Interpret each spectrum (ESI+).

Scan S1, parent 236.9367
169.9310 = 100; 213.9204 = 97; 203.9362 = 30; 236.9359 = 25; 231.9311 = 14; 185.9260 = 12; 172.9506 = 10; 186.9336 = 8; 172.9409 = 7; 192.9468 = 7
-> Likely inorganic or metal-containing ion. Observed at 862 s.

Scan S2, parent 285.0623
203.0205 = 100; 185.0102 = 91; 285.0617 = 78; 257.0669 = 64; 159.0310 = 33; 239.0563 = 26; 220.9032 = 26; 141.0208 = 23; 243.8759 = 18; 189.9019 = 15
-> Likely metal adduct ion. Observed at 863 s.

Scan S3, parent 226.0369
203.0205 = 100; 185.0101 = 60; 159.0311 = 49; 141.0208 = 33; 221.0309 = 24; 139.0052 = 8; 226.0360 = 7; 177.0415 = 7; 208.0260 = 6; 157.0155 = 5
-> Likely calcium adduct ion: CaC8H12NO4+. Observed at 864 s.

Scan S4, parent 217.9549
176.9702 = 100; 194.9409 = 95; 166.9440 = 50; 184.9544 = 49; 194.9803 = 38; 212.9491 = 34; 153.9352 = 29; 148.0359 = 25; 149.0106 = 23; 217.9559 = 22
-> Likely inorganic or metal-containing ion. Observed at 864 s.

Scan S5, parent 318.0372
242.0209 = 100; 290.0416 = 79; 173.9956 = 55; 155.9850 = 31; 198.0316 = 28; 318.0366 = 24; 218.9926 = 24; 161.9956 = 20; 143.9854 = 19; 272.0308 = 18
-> Likely iron adduct ion: FeC11H18O7+. Observed at 865 s.

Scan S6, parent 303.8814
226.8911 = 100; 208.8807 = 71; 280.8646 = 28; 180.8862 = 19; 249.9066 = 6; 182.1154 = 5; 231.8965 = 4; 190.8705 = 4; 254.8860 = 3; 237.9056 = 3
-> Likely inorganic or metal-containing ion. Observed at 865 s.

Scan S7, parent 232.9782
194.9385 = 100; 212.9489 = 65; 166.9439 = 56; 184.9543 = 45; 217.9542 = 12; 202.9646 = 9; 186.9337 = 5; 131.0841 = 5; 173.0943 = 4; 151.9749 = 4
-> Likely inorganic or metal-containing ion. Observed at 865 s.

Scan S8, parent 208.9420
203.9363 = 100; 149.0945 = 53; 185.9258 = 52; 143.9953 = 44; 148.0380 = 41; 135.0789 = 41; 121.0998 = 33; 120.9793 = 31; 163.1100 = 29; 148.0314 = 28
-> Unassigned. Observed at 865 s.

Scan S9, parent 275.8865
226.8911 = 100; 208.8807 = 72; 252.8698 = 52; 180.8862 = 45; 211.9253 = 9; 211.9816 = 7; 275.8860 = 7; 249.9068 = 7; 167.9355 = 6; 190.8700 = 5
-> Likely inorganic or metal-containing ion. Observed at 866 s.

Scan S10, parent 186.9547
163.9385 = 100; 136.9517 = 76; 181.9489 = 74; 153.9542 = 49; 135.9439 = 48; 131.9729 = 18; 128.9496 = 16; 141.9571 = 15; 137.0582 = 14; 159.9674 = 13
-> Likely inorganic or metal-containing ion. Observed at 867 s.

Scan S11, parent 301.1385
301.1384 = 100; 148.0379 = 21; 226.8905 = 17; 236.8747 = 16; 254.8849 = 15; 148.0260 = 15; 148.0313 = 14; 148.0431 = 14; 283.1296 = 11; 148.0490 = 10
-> Composition C16H22NaO4+; not identified further. This ion alone may not settle the call. Observed at 868 s.

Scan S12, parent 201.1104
129.0532 = 100 [C6H9O3+ (C4H8O lost)]; 147.0636 = 65 [C6H11O4+ (C4H6 lost)]; 131.9729 = 41; 201.1097 = 41 [C10H17O4+ (precursor)]; 155.9730 = 29; 135.9438 = 25; 177.9544 = 23; 183.0995 = 23 [C10H15O3+ (H2O lost)]; 153.9544 = 20; 132.9573 = 17
-> Ion C10H17O4+, likely [M+H]+ of C10H16O4; structure open. Observed at 868 s.

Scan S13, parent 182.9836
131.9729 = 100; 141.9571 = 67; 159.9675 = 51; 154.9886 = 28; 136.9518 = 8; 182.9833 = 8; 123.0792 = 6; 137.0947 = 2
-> Likely inorganic or metal-containing ion. Observed at 870 s.

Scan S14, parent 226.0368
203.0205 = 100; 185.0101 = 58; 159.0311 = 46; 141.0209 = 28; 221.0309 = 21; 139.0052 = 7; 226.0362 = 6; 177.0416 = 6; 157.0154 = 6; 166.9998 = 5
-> Likely calcium adduct ion: CaC8H12NO4+. Observed at 870 s.

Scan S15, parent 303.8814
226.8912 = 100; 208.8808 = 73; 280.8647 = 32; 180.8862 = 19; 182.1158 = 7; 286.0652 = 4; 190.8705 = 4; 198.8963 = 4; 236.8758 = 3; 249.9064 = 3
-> Likely inorganic or metal-containing ion. Observed at 871 s.

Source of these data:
Listed for the study as a whole: Synechococcus, environmental samples
Acquired on: Orbitrap Fusion
Preparation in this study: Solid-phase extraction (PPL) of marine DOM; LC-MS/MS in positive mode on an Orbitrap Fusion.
Sample metadata: material: algal extract diluted in marine DOM; method: positive mode MS2, Orbitrap Fusion
Data set: DOM Interlab-LCMS 2021 - lab20
